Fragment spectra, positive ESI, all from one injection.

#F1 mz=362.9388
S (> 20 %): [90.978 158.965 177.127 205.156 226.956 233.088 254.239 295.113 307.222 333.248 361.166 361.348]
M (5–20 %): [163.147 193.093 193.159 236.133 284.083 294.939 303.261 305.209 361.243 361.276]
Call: Likely inorganic or metal-containing ion. This scan alone may not settle the call. Estimated probability 0.75. tR 568 s.

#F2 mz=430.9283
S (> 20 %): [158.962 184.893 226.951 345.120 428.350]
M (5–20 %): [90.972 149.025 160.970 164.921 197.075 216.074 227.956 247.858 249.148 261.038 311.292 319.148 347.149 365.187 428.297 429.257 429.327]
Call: Likely inorganic or metal-containing ion. This scan alone may not settle the call. Estimated probability 0.78. tR 591 s.

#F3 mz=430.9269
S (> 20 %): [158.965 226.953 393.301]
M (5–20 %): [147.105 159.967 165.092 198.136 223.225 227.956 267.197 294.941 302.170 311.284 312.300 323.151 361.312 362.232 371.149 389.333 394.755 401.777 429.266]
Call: Likely inorganic or metal-containing ion. This scan alone may not settle the call. Estimated probability 0.75. tR 557 s.

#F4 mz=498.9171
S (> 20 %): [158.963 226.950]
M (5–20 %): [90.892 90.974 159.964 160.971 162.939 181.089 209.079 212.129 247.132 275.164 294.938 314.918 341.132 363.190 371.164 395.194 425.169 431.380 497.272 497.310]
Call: Likely inorganic or metal-containing ion. This scan alone may not settle the call. Estimated probability 0.62. tR 598 s.

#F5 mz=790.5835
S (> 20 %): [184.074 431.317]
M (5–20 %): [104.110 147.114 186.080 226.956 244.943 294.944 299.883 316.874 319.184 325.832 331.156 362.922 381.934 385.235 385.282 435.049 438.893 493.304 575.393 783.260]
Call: Best ion formula, uncertain: C46H81NO7P+. This scan alone may not settle the call. tR 517 s.

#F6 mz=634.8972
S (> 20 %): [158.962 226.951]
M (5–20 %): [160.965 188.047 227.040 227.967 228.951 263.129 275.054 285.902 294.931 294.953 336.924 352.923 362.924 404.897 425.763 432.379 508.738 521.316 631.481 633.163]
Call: Likely inorganic or metal-containing ion. This scan alone may not settle the call. Estimated probability 0.78. tR 593 s.

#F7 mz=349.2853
S (> 20 %): [123.080 [C8H11O+] 179.143 [C12H19O+] 293.212 294.214]
M (5–20 %): [107.087 [C8H11+] 109.061 [C5H10NaO+] 109.104 119.080 124.082 136.092 137.094 137.134 [C10H17+] 145.101 [C11H13+] 149.093 [C8H14NaO+] 149.129 161.092 167.144 [C11H19O+] 180.142 187.149 [C14H19+] 193.160 [C13H21O+] 225.140 275.203]
Call: [M+Na]+ of C19H38N2O2; best candidate, uncertain: CC(C)CCC(CC(=O)NCCN(C)C)C1CCOC(C)(C)C1. This scan alone may not settle the call. Estimated probability 0.62. tR 481 s.
Chance of each structure for C19H38N2O2 [M+Na]+: CC(C)CCC(CC(=O)NCCN(C)C)C1CCOC(C)(C)C1 0.62 | none of these 0.38

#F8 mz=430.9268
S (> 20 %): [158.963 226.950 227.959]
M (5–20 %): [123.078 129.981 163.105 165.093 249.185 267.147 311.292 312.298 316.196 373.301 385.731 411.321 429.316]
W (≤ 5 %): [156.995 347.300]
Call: Likely inorganic or metal-containing ion. This scan alone may not settle the call. Estimated probability 0.54. tR 624 s.

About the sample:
Source: Acropora yongei
MS platform: maXis
Extract: 70% methanol
Method: C18 UPLC, positive ESI, maXis Q-TOF
Material: coral tissue extract
Dataset: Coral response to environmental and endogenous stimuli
Tags: coral, bleaching, growth, ontogeny
